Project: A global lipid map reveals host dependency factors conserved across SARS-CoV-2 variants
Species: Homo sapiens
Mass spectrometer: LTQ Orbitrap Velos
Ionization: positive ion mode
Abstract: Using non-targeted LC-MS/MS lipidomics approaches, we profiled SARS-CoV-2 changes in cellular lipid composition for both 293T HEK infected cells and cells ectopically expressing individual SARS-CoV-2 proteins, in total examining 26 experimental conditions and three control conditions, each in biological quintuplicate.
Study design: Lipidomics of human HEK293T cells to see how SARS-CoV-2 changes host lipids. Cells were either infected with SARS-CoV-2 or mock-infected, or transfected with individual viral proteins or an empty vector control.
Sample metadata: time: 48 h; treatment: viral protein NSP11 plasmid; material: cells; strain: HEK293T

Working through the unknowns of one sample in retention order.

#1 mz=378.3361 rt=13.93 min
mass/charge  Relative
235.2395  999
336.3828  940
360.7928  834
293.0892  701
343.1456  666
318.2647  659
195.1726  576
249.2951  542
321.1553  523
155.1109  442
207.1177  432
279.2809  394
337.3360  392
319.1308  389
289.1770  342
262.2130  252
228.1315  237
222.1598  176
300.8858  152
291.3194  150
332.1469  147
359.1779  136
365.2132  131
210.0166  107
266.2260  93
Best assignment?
Ion formula C22H45NNaO2+; adduct and structure open. This ion alone may not settle the call. Some main peaks are unassigned, so the spectrum may be mixed.

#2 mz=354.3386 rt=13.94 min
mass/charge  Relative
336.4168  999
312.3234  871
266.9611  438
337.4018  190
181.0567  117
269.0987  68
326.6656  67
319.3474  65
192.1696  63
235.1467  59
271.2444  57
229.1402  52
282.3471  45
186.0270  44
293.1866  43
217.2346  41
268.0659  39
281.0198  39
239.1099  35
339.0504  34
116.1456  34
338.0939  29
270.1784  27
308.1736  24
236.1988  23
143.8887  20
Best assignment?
Best ion formula, uncertain: C22H44NO2+. A better scan would help confirm this. Some main peaks are unassigned, so the spectrum may be mixed.

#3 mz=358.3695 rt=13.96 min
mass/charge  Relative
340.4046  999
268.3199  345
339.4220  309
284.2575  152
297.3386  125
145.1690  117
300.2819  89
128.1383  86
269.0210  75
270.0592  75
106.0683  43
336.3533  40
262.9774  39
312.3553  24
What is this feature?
Best ion formula, uncertain: C22H48NO2+. Some main peaks are unassigned, so the spectrum may be mixed.

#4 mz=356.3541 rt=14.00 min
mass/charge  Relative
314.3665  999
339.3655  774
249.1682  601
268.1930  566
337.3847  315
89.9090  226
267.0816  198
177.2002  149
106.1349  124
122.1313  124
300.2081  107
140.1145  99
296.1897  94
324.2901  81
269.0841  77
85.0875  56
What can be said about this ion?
Ion formula C22H46NO2+; adduct and structure open. A better scan would help confirm this. Some main peaks are unassigned, so the spectrum may be mixed.

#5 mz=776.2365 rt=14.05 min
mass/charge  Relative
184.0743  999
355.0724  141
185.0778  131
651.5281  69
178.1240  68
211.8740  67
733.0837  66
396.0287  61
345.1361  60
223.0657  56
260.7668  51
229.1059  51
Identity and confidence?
Reads as siloxane background ion. A better scan would help confirm this. Confidence 0.93.

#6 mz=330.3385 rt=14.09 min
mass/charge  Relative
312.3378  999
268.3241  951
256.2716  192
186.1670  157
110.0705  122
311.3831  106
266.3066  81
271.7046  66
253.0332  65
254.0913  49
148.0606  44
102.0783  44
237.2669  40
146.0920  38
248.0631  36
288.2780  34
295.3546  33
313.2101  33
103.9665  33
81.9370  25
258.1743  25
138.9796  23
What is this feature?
Ion formula C20H44NO2+; adduct and structure open. A better scan would help confirm this. Some main peaks are unassigned, so the spectrum may be mixed.

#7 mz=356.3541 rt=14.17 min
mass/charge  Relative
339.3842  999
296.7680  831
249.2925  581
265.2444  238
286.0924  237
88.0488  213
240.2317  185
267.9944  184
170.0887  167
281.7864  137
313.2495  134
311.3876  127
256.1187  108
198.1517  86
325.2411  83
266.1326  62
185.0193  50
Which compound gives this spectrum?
Best ion formula, uncertain: C22H46NO2+. Some main peaks are unassigned, so the spectrum may be mixed.

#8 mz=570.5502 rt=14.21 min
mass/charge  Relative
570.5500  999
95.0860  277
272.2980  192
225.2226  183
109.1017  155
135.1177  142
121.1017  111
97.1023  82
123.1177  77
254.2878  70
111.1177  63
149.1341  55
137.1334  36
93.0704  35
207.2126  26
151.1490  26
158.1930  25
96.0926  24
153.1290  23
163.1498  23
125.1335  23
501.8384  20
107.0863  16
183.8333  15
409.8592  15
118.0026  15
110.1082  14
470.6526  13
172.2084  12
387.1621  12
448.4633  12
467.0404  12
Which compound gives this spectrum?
Low-mass fragments fit 151.1490 C11H19+, 137.1334 C10H17+, 135.1177 C10H15+, 125.1335 C9H17+, 123.1177 C9H15+, 121.1017 C9H13+, 111.1177 C8H15+, 109.1017 C8H13+, 107.0863 C8H11+, 95.0860 C7H11+, 93.0704 C7H9+.

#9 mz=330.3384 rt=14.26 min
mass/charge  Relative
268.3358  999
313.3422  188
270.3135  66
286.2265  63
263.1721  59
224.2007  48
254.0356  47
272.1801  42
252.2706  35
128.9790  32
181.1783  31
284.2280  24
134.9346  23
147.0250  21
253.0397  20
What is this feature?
Best ion formula, uncertain: C20H44NO2+. A better scan would help confirm this.

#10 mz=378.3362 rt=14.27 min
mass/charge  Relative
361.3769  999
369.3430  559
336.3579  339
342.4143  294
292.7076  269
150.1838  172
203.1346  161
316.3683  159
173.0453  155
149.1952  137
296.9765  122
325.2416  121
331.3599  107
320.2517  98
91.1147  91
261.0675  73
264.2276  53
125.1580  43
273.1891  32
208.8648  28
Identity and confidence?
Best ion formula, uncertain: C22H45NNaO2+. This ion alone may not settle the call. Some main peaks are unassigned, so the spectrum may be mixed.

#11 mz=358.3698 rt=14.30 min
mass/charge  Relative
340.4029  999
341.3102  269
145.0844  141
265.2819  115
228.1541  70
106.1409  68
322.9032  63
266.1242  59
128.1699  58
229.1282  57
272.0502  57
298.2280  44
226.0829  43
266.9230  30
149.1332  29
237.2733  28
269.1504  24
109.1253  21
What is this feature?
Ion formula C22H48NO2+; adduct and structure open. A better scan would help confirm this.

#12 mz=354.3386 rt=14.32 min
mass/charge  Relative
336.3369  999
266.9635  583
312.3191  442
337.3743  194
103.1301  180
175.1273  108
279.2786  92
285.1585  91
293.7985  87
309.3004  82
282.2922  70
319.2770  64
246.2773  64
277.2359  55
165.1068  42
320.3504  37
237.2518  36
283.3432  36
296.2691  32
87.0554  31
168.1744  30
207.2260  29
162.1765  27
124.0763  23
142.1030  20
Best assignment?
Best ion formula, uncertain: C22H44NO2+. A better scan would help confirm this. Some main peaks are unassigned, so the spectrum may be mixed.

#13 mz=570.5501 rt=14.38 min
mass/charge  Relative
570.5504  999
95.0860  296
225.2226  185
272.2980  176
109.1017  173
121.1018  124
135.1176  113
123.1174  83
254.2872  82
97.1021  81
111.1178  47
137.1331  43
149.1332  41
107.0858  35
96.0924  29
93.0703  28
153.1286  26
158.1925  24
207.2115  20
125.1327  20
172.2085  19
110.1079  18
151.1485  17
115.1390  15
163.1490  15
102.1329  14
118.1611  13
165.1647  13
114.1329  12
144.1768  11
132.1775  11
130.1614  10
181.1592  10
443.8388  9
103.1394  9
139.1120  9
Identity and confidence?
Low-mass fragments fit 153.1286 C10H17O+, 151.1485 C11H19+, 149.1332 C11H17+, 137.1331 C10H17+, 135.1176 C10H15+, 125.1327 C9H17+, 123.1174 C9H15+, 121.1018 C9H13+, 111.1178 C8H15+, 109.1017 C8H13+, 107.0858 C8H11+, 97.1021 C7H13+, 95.0860 C7H11+, 93.0703 C7H9+.

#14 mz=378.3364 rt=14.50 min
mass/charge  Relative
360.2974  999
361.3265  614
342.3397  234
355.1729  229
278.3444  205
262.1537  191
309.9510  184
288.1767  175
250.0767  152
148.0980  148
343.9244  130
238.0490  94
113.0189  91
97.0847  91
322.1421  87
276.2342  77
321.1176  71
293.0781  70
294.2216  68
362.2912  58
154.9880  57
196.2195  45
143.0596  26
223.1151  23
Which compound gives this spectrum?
Ion formula C22H45NNaO2+; adduct and structure open. This ion alone may not settle the call. Some main peaks are unassigned, so the spectrum may be mixed.

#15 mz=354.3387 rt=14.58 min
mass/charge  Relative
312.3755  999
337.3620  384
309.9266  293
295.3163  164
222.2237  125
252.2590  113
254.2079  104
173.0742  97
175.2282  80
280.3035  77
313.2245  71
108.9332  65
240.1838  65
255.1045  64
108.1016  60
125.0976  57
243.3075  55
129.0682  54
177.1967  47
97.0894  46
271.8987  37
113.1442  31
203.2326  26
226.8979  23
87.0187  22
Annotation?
Best ion formula, uncertain: C22H44NO2+. A better scan would help confirm this. Some main peaks are unassigned, so the spectrum may be mixed.

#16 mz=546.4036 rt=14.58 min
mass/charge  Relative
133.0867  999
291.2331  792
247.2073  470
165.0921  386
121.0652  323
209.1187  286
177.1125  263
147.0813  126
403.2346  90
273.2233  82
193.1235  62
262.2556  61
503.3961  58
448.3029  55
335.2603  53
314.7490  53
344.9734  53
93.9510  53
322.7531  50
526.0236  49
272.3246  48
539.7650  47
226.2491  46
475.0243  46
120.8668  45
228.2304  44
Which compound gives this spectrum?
Tentatively CCCCCCCCCc1ccc(OCCOCCOCCOCCOCCOCCOCCO)cc1 or a related isomer (C29H52O8, [M+NH4]+). Confidence 0.51.
Fragment ions: m/z 503.3961 C28H55O7+ (loss of HNCO); m/z 403.2346 C20H35O8+; m/z 291.2331 C19H31O2+; m/z 273.2233 C19H29O+; m/z 247.2073 C17H27O+; m/z 209.1187 C12H17O3+; m/z 193.1235 C12H17O2+; m/z 165.0921 C10H13O2+; m/z 147.0813 C10H11O+; m/z 121.0652 C8H9O+
Ranked candidates for C29H52O8 [M+NH4]+: CCCCCCCCCc1ccc(OCCOCCOCCOCCOCCOCCOCCO)cc1: 0.21; CCCCCCC(C)(C)c1ccc(OCCOCCOCCOCCOCCOCCOCCO)cc1: 0.17; other: 0.62
